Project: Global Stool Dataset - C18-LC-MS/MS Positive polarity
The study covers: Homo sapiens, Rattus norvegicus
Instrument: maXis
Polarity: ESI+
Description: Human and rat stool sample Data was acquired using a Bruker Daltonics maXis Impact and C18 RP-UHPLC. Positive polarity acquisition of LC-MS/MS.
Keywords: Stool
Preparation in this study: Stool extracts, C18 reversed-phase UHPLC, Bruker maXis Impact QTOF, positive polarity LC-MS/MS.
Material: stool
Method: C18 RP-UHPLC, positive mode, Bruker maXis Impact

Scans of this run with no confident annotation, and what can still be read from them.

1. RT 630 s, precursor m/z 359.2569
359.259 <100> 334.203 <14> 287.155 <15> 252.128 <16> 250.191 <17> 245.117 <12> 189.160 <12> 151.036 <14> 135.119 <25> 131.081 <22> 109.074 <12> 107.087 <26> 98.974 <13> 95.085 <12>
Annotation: Tentatively Pregnanetriol, CC(O)C1(O)CCC2C3CCC4CC(O)CCC4(C)C3CCC21C (C21H36O3, [M+Na]+). Much of the strong signal is not assigned to this ion.

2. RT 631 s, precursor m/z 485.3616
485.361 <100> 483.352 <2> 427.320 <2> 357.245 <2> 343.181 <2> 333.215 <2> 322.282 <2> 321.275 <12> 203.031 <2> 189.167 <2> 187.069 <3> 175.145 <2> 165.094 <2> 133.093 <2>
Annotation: Best ion formula, uncertain: C31H49O4+. This scan alone may not settle the call.

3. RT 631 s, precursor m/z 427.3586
357.235 <3> 351.215 <3> 205.119 <7> 177.093 <3> 167.099 <3> 166.094 <15> 165.091 <100>(C10H13O2+) 163.075 <6>(C10H11O2+) 151.151 <3> 151.074 <7>(C9H11O2+) 137.095 <5>(C9H13O+) 135.081 <3> 123.115 <3> 109.102 <3>
Annotation: Ion C29H47O2+, likely [M+H]+ of C29H46O2; structure open.
Chance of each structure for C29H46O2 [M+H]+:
  CC(C)=CCCC(C)=CCCC(C)CCCC1(C)CCc2c(C)c(O)c(C)c(C)c2O1 (0.30)
  CC(C)=CCCC(C)=CCCC(C)=CCCC(C)CCc1c(C)c(O)c(C)c(C)c1O (0.08)
  none of these (0.62)
